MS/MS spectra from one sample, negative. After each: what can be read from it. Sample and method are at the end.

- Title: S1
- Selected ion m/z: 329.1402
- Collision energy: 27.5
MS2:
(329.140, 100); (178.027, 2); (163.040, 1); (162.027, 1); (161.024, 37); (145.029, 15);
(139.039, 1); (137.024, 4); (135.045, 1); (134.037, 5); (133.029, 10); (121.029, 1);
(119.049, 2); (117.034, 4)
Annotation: Not annotated.

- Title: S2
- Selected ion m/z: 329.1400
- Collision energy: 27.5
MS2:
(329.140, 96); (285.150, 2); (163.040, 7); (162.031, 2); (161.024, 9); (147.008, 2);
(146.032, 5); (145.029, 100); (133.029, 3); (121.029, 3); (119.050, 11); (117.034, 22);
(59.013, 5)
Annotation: C19H21O5-; most likely C19H22O5 as [M-H]-. No structure assigned. Likely class: Cinnamic acids and derivatives.
Annotated peaks: 329.140: C19H21O5- (precursor); 163.040: C9H7O3-; 161.024: C9H5O3-; 145.029: C9H5O2-; 119.050: C8H7O-; 117.034: C8H5O-

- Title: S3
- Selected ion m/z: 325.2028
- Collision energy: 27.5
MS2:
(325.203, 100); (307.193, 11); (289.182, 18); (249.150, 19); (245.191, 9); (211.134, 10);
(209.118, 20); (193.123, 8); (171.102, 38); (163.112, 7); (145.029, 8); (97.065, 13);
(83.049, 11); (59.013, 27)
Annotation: Tentatively the lipid FA 18:3;O3 (C18H30O5, [M-H]-).
Annotated peaks: 325.203: C18H29O5- (precursor); 307.193: C18H27O4- (H2O lost); 289.182: C18H25O3- (2 H2O lost); 249.150: C15H21O3- (C3H8O2 lost); 245.191: C17H25O- (CH4O4 lost); 211.134: C12H19O3-; 209.118: C12H17O3-; 193.123: C12H17O2-; 171.102: C9H15O3-; 163.112: C11H15O-; 145.029: C9H5O2-

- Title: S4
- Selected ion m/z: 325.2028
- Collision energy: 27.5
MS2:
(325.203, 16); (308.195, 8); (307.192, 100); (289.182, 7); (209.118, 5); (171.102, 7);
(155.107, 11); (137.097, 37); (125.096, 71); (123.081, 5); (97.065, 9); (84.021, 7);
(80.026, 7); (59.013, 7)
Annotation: Mass differences fit H2O to 307.192. By mass alone: 80.026 C3H2N3-. Tentative formulas, best first: C19H25N4O- (70% of fragment height).

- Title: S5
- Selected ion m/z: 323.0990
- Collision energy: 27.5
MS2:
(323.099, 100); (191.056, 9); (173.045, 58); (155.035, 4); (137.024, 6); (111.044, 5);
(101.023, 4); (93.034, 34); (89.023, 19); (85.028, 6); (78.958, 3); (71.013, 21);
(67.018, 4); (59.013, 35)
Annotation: C12H19O10-; most likely C12H20O10 as [M-H]-. No structure assigned.

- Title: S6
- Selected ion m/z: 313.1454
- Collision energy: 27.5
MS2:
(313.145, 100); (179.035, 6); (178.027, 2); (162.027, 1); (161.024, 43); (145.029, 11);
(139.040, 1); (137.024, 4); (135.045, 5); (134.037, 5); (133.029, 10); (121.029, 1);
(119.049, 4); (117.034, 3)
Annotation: Best ion formula, uncertain: C19H21O4-.
Annotated peaks: 313.145: C19H21O4- (precursor); 179.035: C9H7O4-; 161.024: C9H5O3-; 145.029: C9H5O2-; 137.024: C7H5O3-; 135.045: C8H7O2-; 134.037: C8H6O2-•; 133.029: C8H5O2-; 119.049: C8H7O-

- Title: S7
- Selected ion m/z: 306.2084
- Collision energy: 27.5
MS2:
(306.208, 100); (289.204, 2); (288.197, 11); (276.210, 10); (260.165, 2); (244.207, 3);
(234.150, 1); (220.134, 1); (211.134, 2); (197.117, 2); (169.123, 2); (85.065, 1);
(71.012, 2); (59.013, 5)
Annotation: Best ion formula, uncertain: C18H28NO3-.
Annotated peaks: 306.208: C18H28NO3- (precursor); 289.204: C18H27NO2-•; 288.197: C18H26NO2- (H2O lost); 260.165: C16H22NO2- (C2H6O lost); 244.207: C17H26N- (CH2O3 lost); 234.150: C14H20NO2- (C4H8O lost); 220.134: C13H18NO2- (C5H10O lost); 211.134: C12H19O3- (C6H9N lost); 169.123: C10H17O2-; 85.065: C5H9O-

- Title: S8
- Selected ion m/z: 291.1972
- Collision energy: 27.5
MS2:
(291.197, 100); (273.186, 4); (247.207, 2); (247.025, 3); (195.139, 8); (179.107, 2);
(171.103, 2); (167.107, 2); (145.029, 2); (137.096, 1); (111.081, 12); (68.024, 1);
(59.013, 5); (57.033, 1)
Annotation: Mass differences fit H2O to 273.186, CO2 to 247.207. By mass alone: 171.103 C9H15O3-.

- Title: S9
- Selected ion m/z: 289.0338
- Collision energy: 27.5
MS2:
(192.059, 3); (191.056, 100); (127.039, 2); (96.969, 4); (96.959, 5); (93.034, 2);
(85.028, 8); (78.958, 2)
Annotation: Tentative formulas, best first: C7H14O10P- (39% of fragment height).

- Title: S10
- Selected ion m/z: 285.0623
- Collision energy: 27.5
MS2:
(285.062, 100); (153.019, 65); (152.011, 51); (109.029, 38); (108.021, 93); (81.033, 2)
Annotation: By mass alone: 108.021 C4H2N3O-. Tentative formulas, best first: C13H9N4O4- (92% of fragment height).

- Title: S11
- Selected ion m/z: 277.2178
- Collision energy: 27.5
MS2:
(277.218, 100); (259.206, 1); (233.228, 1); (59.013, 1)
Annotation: The ion is C18H29O2-.
Annotated peaks: 277.218: C18H29O2- (precursor); 259.206: C18H27O- (H2O lost); 233.228: C17H29- (CO2 lost)

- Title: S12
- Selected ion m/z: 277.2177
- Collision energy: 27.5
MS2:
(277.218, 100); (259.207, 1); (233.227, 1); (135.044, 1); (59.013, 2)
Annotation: The ion is C18H29O2-.

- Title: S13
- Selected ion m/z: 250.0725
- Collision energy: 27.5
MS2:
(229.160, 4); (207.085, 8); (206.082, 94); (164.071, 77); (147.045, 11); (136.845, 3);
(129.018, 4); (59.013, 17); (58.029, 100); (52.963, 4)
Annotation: Mass differences fit CO2 to 206.082, C3H2O3 to 164.071.

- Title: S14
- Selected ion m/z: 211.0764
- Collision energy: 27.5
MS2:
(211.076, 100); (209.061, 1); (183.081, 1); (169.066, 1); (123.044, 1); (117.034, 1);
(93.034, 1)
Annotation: The ion is C14H11O2-.

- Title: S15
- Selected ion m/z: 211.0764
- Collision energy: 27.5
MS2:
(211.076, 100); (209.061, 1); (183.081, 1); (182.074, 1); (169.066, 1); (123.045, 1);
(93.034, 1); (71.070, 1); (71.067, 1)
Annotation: The ion is C14H11O2-.

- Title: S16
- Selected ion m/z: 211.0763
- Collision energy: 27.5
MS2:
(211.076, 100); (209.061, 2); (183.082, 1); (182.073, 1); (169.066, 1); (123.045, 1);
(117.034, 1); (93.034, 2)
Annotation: The ion is C14H11O2-. Likely class: Stilbenes.
Annotated peaks: 211.076: C14H11O2- (precursor); 183.082: C13H11O- (CO lost); 182.073: C13H10O-•; 169.066: C12H9O- (C2H2O lost); 123.045: C7H7O2- (C7H4 lost); 117.034: C8H5O- (C6H6O lost)

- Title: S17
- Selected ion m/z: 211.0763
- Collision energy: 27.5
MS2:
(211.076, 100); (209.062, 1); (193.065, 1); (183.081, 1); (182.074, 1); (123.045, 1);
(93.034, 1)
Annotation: Likely stilbene-4,4'-diol, Oc1ccc(C=Cc2ccc(O)cc2)cc1 (C14H12O2, [M-H]-). Likely class: Stilbenes.
Candidates for C14H12O2 [M-H]-, with the chance of each: stilbene-4,4'-diol, Oc1ccc(C=Cc2ccc(O)cc2)cc1: 0.78; other: 0.22
Annotated peaks: 211.076: C14H11O2- (precursor); 193.065: C14H9O- (H2O lost); 183.081: C13H11O- (CO lost); 182.074: C13H10O-•; 123.045: C7H7O2- (C7H4 lost); 93.034: C6H5O- (piece *c1ccc(O)cc1)

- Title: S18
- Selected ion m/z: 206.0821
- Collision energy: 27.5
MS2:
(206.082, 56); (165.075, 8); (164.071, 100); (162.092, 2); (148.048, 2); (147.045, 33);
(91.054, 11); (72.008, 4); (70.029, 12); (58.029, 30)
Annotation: Best ion formula, uncertain: C11H12NO3-. This spectrum alone may not be enough to confirm it.
Annotated peaks: 206.082: C11H12NO3- (precursor); 164.071: C9H10NO2- (C2H2O lost); 147.045: C9H7O2- (C2H5NO lost)

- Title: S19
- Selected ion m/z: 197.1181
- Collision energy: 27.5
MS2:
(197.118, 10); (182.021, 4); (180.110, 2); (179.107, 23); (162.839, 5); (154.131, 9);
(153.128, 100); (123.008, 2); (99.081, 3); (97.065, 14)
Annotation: Mass differences fit H2O to 179.107, CO2 to 153.128.

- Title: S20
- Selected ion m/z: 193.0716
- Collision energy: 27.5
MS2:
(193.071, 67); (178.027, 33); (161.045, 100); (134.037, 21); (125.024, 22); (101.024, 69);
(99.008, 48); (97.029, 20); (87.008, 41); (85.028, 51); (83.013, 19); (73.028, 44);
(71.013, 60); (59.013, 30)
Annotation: Best ion formula, uncertain: C7H13O6-. This spectrum alone may not be enough to confirm it.

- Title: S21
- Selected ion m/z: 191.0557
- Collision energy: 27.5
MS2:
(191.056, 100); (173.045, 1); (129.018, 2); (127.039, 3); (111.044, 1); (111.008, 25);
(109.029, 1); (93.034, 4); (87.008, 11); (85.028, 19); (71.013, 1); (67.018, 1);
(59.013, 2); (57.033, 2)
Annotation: Best ion formula, uncertain: C7H11O6-. This spectrum alone may not be enough to confirm it.

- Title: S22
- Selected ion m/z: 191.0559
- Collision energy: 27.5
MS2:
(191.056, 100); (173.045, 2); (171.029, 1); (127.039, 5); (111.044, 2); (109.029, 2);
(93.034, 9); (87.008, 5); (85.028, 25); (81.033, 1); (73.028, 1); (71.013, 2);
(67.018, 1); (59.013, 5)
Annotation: Best ion formula, uncertain: C7H11O6-. This spectrum alone may not be enough to confirm it.

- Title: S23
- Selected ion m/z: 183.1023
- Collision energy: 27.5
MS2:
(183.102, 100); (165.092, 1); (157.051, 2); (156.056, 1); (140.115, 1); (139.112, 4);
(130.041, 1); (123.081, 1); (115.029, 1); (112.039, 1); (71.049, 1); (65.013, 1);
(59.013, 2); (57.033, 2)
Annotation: Best ion formula, uncertain: C10H15O3-.

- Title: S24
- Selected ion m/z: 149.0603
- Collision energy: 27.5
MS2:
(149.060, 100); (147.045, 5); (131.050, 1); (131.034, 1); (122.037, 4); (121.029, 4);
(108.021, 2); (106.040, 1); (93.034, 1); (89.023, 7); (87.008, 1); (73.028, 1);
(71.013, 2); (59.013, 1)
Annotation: Mass differences fit H2O to 131.050, C2H4 to 121.029, C6H6 to 71.013. By mass alone: 108.021 C4H2N3O-.

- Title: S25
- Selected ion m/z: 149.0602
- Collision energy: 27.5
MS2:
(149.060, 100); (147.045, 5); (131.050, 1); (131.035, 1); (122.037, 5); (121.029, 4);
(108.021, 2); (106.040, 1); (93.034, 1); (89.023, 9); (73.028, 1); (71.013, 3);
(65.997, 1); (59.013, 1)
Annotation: Mass differences fit H2O to 131.050, C2H4 to 121.029, C6H6 to 71.013. By mass alone: 108.021 C4H2N3O-.

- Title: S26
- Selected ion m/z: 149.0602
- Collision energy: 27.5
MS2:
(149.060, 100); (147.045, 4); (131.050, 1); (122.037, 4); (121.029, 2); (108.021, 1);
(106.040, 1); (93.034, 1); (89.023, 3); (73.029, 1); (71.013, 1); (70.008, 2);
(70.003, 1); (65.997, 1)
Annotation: Mass differences fit H2O to 131.050, C2H4 to 121.029, C6H6 to 71.013. By mass alone: 108.021 C4H2N3O-.

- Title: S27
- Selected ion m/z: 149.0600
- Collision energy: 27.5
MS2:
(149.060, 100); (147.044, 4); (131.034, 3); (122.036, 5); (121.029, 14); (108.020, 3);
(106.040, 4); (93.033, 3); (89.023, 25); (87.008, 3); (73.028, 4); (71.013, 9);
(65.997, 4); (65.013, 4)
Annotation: Mass differences fit C2H4 to 121.029, C6H6 to 71.013. By mass alone: 122.036 C5H4N3O-, 108.020 C4H2N3O-.

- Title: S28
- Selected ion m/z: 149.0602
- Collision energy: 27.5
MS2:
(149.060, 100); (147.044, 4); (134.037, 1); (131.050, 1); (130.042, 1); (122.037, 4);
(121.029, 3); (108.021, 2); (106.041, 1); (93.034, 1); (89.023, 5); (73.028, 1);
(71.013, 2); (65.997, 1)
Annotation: Mass differences fit H2O to 131.050, C2H4 to 121.029, C6H6 to 71.013. By mass alone: 108.021 C4H2N3O-.

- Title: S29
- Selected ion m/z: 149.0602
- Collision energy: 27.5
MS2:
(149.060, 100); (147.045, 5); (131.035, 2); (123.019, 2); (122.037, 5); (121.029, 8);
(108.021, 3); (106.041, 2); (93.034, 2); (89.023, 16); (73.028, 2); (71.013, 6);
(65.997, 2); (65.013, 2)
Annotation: Mass differences fit C2H4 to 121.029, C6H6 to 71.013. By mass alone: 108.021 C4H2N3O-, 106.041 C5H4N3-.

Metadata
Organism listed for the study: Michelia maudiae
Acquired on: Q Exactive
Data set: Reference metabolome of Michelia maudiae, several tissues, redundant spectra removed
